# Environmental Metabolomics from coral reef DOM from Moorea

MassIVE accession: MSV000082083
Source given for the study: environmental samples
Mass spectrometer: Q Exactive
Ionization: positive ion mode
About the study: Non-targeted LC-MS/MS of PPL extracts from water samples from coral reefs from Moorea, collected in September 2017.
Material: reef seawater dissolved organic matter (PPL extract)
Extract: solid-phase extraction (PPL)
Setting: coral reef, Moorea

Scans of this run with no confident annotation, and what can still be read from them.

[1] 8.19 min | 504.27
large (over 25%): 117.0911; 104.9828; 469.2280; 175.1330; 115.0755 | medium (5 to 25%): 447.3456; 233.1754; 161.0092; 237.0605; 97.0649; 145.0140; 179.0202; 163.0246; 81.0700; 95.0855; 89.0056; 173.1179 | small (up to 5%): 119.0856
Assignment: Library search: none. No confident formula. Small ions: 173.1179 C9H17O3+, 117.0911 C6H13O2+, 115.0755 C6H11O2+, 97.0649 C6H9O+, 95.0855 C7H11+, 81.0700 C6H9+.

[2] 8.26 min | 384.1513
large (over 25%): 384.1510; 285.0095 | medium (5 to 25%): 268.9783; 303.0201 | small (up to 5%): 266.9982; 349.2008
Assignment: Reads as siloxane background ion. Estimated probability 0.95.

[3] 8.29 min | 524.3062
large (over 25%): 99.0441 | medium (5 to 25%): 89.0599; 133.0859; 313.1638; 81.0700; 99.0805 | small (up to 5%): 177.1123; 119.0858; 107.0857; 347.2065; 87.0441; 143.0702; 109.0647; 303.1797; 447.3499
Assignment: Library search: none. No confident formula. Small ions: 133.0859 C6H13O3+, 99.0805 C6H11O+, 99.0441 C5H7O2+, 89.0599 C4H9O2+, 81.0700 C6H9+.

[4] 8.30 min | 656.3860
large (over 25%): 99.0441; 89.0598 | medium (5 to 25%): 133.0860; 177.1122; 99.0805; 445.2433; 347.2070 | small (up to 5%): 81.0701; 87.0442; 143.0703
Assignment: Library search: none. No confident formula. Small ions: 133.0860 C6H13O3+, 99.0805 C6H11O+, 99.0441 C5H7O2+, 89.0598 C4H9O2+.

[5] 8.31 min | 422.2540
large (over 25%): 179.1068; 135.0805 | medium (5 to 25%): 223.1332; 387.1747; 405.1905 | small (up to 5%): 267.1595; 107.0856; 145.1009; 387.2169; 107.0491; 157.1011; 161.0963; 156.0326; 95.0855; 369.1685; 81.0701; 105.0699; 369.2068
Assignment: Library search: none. No confident formula. Small ions: 135.0805 C9H11O+.

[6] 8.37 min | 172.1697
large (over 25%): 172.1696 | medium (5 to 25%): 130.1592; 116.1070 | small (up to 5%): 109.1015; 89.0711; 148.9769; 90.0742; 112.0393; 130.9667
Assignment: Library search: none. No confident formula. Small ions: 130.1592 C8H20N+, 116.1070 C6H14NO+.

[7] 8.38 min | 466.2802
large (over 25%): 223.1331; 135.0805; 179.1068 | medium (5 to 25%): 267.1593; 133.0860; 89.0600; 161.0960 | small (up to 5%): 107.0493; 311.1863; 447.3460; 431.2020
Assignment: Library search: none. No confident formula. Small ions: 135.0805 C9H11O+, 133.0860 C6H13O3+, 89.0600 C4H9O2+.

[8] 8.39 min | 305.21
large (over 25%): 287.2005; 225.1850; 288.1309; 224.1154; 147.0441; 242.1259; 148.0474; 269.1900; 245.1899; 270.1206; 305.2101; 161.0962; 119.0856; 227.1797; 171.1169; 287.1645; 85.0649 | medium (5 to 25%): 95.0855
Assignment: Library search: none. No confident formula. Small ions: 171.1169 C13H15+, 119.0856 C9H11+, 95.0855 C7H11+, 85.0649 C5H9O+.
